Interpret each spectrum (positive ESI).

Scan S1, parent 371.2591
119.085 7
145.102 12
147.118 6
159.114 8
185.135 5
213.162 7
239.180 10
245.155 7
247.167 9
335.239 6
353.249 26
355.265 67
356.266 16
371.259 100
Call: Likely formula C24H38O5 ([M+H-2H2O]+, ion C24H35O3+). RT = 271 s

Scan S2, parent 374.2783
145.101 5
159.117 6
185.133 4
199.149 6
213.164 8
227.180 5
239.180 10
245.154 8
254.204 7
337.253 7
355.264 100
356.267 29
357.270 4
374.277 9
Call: Ranked ion formulas (unconfirmed): C22H36N3O2+ (96% of fragment height). The first would be C22H35N3O2 as [M+H]+. If C22H36N3O2+: peaks explained: 245.154 C16H21O2+, 239.180 C18H23+, 227.180 C17H23+, 213.164 C16H21+, 199.149 C15H19+, 159.117 C12H15+, 145.101 C11H13+. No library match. RT = 272 s

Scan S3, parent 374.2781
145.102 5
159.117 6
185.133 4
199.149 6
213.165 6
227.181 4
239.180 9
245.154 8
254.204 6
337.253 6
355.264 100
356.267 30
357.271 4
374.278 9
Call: Ranked ion formulas (unconfirmed): C22H36N3O2+ (96% of fragment height). The first would be C22H35N3O2 as [M+H]+. If C22H36N3O2+: peaks explained: 245.154 C16H21O2+, 239.180 C18H23+, 213.165 C16H21+, 199.149 C15H19+, 185.133 C14H17+, 159.117 C12H15+, 145.102 C11H13+. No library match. RT = 273 s

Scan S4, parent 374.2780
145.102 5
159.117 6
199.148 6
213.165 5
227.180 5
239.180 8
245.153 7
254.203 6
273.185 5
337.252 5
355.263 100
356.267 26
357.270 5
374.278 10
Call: Ranked ion formulas (unconfirmed): C22H36N3O2+ (83% of fragment height). The first would be C22H35N3O2 as [M+H]+. If C22H36N3O2+: peaks explained: 273.185 C18H25O2+, 245.153 C16H21O2+, 239.180 C18H23+, 227.180 C17H23+, 213.165 C16H21+, 199.148 C15H19+, 159.117 C12H15+, 145.102 C11H13+. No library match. RT = 273 s

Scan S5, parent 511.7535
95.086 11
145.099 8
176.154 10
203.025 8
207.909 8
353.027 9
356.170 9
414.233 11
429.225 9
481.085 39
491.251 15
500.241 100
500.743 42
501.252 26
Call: Small ions: 95.086 C7H11+. No formula scored well. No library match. RT = 278 s

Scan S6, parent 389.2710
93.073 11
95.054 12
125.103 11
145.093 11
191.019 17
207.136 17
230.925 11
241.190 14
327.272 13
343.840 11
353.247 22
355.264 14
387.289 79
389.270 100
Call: Best ion formula, uncertain: C24H37O4+. This scan alone may not settle the call. Some main peaks are unassigned, so the spectrum may be mixed. RT = 284 s

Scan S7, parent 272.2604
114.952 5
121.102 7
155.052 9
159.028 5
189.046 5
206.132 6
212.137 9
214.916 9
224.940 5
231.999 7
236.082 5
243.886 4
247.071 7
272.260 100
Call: Best ion formula, uncertain: C16H34NO2+. This scan alone may not settle the call. RT = 289 s

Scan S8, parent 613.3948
141.017 12 C6H5O4+
159.117 11 C12H15+
253.195 13 C19H25+
365.320 25
366.321 12
383.333 100 C27H43O+
384.337 33
401.342 19 C27H45O2+
402.368 11
493.193 16
511.205 21
559.366 18 C33H51O7+ (3 H2O lost)
577.369 20 C33H53O8+ (2 H2O lost)
595.398 18
Call: Likely formula C33H56O10 ([M+H]+, ion C33H57O10+). Class: Steroids and steroid derivatives. (p = 0.77). RT = 290 s.
Structure candidates for C33H56O10 [M+H]+, most likely first: cholestane-3,7,12,25-tetrol-3-glucuronide, CC(CCCC(C)(C)O)C1CCC2C3C(O)CC4CC(OC5OC(C(=O)O)C(O)C(O)C5O)CCC4(C)C3CC(O)C12C 22%; none of these 78%

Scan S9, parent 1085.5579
141.018 13 C6H5O4+
145.050 47 C6H9O4+
163.062 19
405.354 29
406.354 13
423.363 100 C30H47O+
424.368 30
567.407 64
568.407 21
599.395 13 C36H55O7+
725.426 15 C42H61O10+
743.442 27
761.448 22 C42H65O12+
1085.564 40 C54H85O22+ (precursor)
Call: [M+H]+ of C54H84O22; a weak lead is CC1=C(O)C(=O)CC(OC2CC(C)(C)CC3C4=CCC5C6(C)CCC(OC7OC(C(=O)O)C(O)C(O)C7OC7OC(CO)C(O)C(O)C7OC7OC(CO)C(O)C(O)C7O)C(C)(CO)C6CCC5(C)C4(C)CCC23C)O1 or something close to it. (p = 0.67). RT = 290 s.
Structure candidates for C54H84O22 [M+H]+, most likely first: CC1=C(O)C(=O)CC(OC2CC(C)(C)CC3C4=CCC5C6(C)CCC(OC7OC(C(=O)O)C(O)C(O)C7OC7OC(CO)C(O)C(O)C7OC7OC(CO)C(O)C(O)C7O)C(C)(CO)C6CCC5(C)C4(C)CCC23C)O1 67%; CC1=C(O)C(=O)CC(OC23CCC(C)(C)CC2C2=CCC4C5(C)CCC(OC6OC(C(=O)O)C(O)C(O)C6OC6OC(CO)C(O)C(O)C6OC6OC(CO)C(O)C(O)C6O)C(C)(CO)C5CCC4(C)C2(C)CC3C)O1 7%; none of these 26%

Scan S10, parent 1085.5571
127.038 19 C6H7O3+
141.018 13 C6H5O4+
145.051 34 C6H9O4+
163.058 21
201.165 15 C15H21+
203.178 15
405.351 31 C30H45+
423.364 100 C30H47O+
424.370 30
567.406 28
568.407 17
581.386 14
761.453 28
1085.562 28 C54H85O22+ (precursor)
Call: [M+H]+ of C54H84O22; a weak lead is CC1=C(O)C(=O)CC(OC2CC(C)(C)CC3C4=CCC5C6(C)CCC(OC7OC(C(=O)O)C(O)C(O)C7OC7OC(CO)C(O)C(O)C7OC7OC(CO)C(O)C(O)C7O)C(C)(CO)C6CCC5(C)C4(C)CCC23C)O1 or something close to it. Class: Prenol lipids. (p = 0.68). RT = 291 s.
Structure candidates for C54H84O22 [M+H]+, most likely first: CC1=C(O)C(=O)CC(OC2CC(C)(C)CC3C4=CCC5C6(C)CCC(OC7OC(C(=O)O)C(O)C(O)C7OC7OC(CO)C(O)C(O)C7OC7OC(CO)C(O)C(O)C7O)C(C)(CO)C6CCC5(C)C4(C)CCC23C)O1 68%; CC1=C(O)C(=O)CC(OC23CCC(C)(C)CC2C2=CCC4C5(C)CCC(OC6OC(C(=O)O)C(O)C(O)C6OC6OC(CO)C(O)C(O)C6OC6OC(CO)C(O)C(O)C6O)C(C)(CO)C5CCC4(C)C2(C)CC3C)O1 7%; none of these 25%

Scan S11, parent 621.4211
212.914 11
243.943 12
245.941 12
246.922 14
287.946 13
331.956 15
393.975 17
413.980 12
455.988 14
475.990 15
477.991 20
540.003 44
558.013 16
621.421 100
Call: Best ion formula, uncertain: C30H62NaO11+. Another ion of the same compound would help confirm this. Some main peaks are unassigned, so the spectrum may be mixed. RT = 292 s

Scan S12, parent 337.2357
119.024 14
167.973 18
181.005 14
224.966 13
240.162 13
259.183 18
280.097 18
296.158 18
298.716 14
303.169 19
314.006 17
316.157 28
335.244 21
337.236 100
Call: Best ion formula, uncertain: C20H33O4+. This scan alone may not settle the call. RT = 292 s

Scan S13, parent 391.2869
95.085 9 C7H11+
146.104 6
173.134 7
218.174 6
227.137 7
231.172 7
241.163 7
337.253 29 C24H33O+ (3 H2O lost)
355.266 100 C24H35O2+ (2 H2O lost)
356.267 18
357.276 6
373.275 68 C24H37O3+ (H2O lost)
374.273 15
391.288 10 C24H39O4+ (precursor)
Call: The ion is C24H39O4+. This scan alone may not settle the call. (p = 0.97). RT = 294 s

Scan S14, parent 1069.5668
85.028 14 C4H5O2+
145.051 24 C6H9O4+
147.064 13
201.168 13
405.354 18 C30H45+
423.362 100 C30H47O+
424.368 28
441.371 17 C30H49O2+
567.419 26
599.395 14 C36H55O7+
731.470 12 C42H67O10+
761.437 14 C38H65O15+
923.530 12 C49H79O16+ (C5H6O5 lost)
1069.562 20 C54H85O21+ (precursor)
Call: [M+H]+ of C54H84O21; a weak lead is Soyasaponin bg, CC1=C(O)C(=O)CC(OC2CC(C)(C)CC3C4=CCC5C6(C)CCC(OC7OC(C(=O)O)C(O)C(O)C7OC7OC(CO)C(O)C(O)C7OC7OC(C)C(O)C(O)C7O)C(C)(CO)C6CCC5(C)C4(C)CCC23C)O1 or something close to it. (p = 0.70). RT = 294 s.
Structure candidates for C54H84O21 [M+H]+, most likely first: Soyasaponin bg, CC1=C(O)C(=O)CC(OC2CC(C)(C)CC3C4=CCC5C6(C)CCC(OC7OC(C(=O)O)C(O)C(O)C7OC7OC(CO)C(O)C(O)C7OC7OC(C)C(O)C(O)C7O)C(C)(CO)C6CCC5(C)C4(C)CCC23C)O1 70%; none of these 30%

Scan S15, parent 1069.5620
127.037 14
145.049 31 C6H9O4+
405.351 19 C30H45+
406.355 14
423.364 100 C30H47O+
424.365 19
567.406 63
568.410 16
585.423 17
586.420 14
743.438 19
761.442 19 C42H65O12+
923.494 22 C48H75O17+ (C6H10O4 lost)
1069.559 23 C54H85O21+ (precursor)
Call: [M+H]+ of C54H84O21; a weak lead is Soyasaponin bg, CC1=C(O)C(=O)CC(OC2CC(C)(C)CC3C4=CCC5C6(C)CCC(OC7OC(C(=O)O)C(O)C(O)C7OC7OC(CO)C(O)C(O)C7OC7OC(C)C(O)C(O)C7O)C(C)(CO)C6CCC5(C)C4(C)CCC23C)O1 or something close to it. (p = 0.60). RT = 295 s.
Structure candidates for C54H84O21 [M+H]+, most likely first: Soyasaponin bg, CC1=C(O)C(=O)CC(OC2CC(C)(C)CC3C4=CCC5C6(C)CCC(OC7OC(C(=O)O)C(O)C(O)C7OC7OC(CO)C(O)C(O)C7OC7OC(C)C(O)C(O)C7O)C(C)(CO)C6CCC5(C)C4(C)CCC23C)O1 60%; none of these 40%

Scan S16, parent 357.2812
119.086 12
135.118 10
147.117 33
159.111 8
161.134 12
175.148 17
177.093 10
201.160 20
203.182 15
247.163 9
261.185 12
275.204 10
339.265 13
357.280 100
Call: Best ion formula, uncertain: C24H37O2+. RT = 295 s

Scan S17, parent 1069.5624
127.040 13 C6H7O3+
141.017 12
145.050 14 C6H9O4+
147.065 15 C6H11O4+
405.351 20 C30H45+
423.362 100 C30H47O+
424.366 22
567.403 41
568.410 19
743.439 17
761.447 16 C42H65O12+
923.505 22 C48H75O17+ (C6H10O4 lost)
924.512 13
1069.557 20 C54H85O21+ (precursor)
Call: [M+H]+ of C54H84O21; a weak lead is Soyasaponin bg, CC1=C(O)C(=O)CC(OC2CC(C)(C)CC3C4=CCC5C6(C)CCC(OC7OC(C(=O)O)C(O)C(O)C7OC7OC(CO)C(O)C(O)C7OC7OC(C)C(O)C(O)C7O)C(C)(CO)C6CCC5(C)C4(C)CCC23C)O1 or something close to it. (p = 0.59). RT = 296 s.
Structure candidates for C54H84O21 [M+H]+, most likely first: Soyasaponin bg, CC1=C(O)C(=O)CC(OC2CC(C)(C)CC3C4=CCC5C6(C)CCC(OC7OC(C(=O)O)C(O)C(O)C7OC7OC(CO)C(O)C(O)C7OC7OC(C)C(O)C(O)C7O)C(C)(CO)C6CCC5(C)C4(C)CCC23C)O1 59%; none of these 41%

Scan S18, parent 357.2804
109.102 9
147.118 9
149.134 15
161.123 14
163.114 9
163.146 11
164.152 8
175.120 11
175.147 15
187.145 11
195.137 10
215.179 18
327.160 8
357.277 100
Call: Best ion formula, uncertain: C24H37O2+. RT = 296 s

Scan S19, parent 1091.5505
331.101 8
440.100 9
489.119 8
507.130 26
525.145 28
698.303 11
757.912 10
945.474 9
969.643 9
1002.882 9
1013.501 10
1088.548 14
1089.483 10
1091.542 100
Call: Best ion formula, uncertain: C54H84NaO21+. This scan alone may not settle the call. RT = 296 s

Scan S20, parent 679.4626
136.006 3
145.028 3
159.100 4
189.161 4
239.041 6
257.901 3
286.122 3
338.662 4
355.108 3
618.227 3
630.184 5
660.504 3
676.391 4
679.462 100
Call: Best ion formula, uncertain: C33H68NaO12+. Another ion of the same compound would help confirm this. RT = 308 s

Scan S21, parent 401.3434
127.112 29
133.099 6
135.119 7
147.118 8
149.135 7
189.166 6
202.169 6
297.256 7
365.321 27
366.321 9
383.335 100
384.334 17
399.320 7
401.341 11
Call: The ion is C27H45O2+. This scan alone may not settle the call. RT = 316 s

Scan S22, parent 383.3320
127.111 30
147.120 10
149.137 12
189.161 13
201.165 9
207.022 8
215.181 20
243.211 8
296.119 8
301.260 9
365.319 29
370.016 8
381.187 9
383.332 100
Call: Best ion formula, uncertain: C27H43O+. RT = 316 s

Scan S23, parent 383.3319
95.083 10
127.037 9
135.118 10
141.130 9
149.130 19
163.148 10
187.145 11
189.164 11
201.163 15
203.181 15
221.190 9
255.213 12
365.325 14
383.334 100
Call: The ion is C27H43O+. RT = 317 s

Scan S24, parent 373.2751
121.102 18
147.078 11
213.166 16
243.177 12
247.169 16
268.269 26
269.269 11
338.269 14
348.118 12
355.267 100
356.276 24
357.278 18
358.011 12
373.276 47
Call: Best ion formula, uncertain: C24H37O3+. RT = 317 s

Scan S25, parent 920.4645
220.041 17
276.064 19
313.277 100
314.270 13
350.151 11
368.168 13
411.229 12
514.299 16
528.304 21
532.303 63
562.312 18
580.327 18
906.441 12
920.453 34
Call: No formula scored well. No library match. RT = 324 s

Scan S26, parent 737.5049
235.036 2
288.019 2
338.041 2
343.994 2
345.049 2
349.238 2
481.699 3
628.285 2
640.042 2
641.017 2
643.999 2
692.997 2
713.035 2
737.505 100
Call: The ion is C36H74NaO13+. Another ion of the same compound would help confirm this. RT = 324 s

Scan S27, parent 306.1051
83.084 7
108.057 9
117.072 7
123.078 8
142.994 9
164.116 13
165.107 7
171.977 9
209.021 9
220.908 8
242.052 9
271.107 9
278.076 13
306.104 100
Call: Best ion formula, uncertain: C11H21N3O3PS+. This scan alone may not settle the call. RT = 328 s

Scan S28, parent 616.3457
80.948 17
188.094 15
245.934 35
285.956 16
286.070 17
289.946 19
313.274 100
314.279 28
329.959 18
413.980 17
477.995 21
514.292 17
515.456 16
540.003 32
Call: Best ion formula, uncertain: C27H55NO12P+. This scan alone may not settle the call. Some main peaks are unassigned, so the spectrum may be mixed. RT = 329 s

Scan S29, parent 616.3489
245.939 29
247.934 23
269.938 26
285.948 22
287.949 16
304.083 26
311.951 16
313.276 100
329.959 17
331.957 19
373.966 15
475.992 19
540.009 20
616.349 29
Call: Best ion formula, uncertain: C27H55NO12P+. This scan alone may not settle the call. RT = 330 s

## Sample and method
Organism or sample type: Homo sapiens
MS platform: impact
Preparation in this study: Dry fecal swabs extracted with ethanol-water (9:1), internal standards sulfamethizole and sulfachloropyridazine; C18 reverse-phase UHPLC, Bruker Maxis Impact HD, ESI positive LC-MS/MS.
Clinical group: healthy
Time: day 18
Material: feces
Method: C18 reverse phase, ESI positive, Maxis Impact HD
Extract: ethanol-water (9:1)
Study: Malawi Legume Study
